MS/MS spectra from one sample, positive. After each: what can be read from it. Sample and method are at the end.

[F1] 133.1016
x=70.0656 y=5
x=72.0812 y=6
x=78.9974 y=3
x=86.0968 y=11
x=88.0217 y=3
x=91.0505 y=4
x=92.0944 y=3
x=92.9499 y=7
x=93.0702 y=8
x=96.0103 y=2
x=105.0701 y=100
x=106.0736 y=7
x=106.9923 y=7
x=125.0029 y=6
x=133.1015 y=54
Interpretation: Neutral losses: C2H4 to 105.0701. By mass alone: 105.0701 C8H9+, 93.0702 C7H9+. It comes off at 137 s.

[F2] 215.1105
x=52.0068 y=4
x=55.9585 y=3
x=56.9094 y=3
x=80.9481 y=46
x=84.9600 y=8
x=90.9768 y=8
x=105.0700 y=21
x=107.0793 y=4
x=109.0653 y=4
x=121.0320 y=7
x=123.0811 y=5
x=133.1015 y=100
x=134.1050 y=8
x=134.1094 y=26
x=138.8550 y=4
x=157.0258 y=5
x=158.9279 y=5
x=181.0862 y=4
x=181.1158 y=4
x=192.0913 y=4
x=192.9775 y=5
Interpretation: No confident match or formula. It comes off at 138 s.

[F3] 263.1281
x=67.0232 y=3
x=80.9480 y=17
x=90.9768 y=5
x=91.8925 y=8
x=93.0701 y=12 "C7H9+"
x=121.1012 y=6 "C9H13+"
x=128.9539 y=22
x=157.0863 y=7 "C8H13O3+"
x=161.0600 y=19 "C10H9O2+"
x=162.0630 y=4
x=199.1333 y=5
x=203.1072 y=100 "C13H15O2+ (C2H4O2 lost)"
x=204.1101 y=18
Interpretation: Ion formula probably C15H19O4+. The call may need more than this one scan. Confidence 0.84. It comes off at 238 s.
Ranked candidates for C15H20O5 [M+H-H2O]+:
3-(4-carboxy-4-methylpentoxy)-4-methylbenzoic acid, Cc1ccc(C(=O)O)cc1OCCCC(C)(C)C(=O)O: 0.30
other: 0.70

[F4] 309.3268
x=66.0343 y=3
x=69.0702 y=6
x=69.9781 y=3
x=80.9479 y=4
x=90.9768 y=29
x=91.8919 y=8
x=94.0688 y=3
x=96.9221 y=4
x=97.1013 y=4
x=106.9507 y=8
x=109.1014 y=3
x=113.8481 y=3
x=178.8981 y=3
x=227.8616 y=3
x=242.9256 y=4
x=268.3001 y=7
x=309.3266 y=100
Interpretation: By mass alone: 109.1014 C8H13+, 97.1013 C7H13+, 69.0702 C5H9+, 66.0343 C4H4N+. It comes off at 346 s.

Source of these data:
Species: Homo sapiens
Acquired on: Q Exactive
Sample: material: serum
Data set: U19 T1000 Serum Untargeted Metabolomics
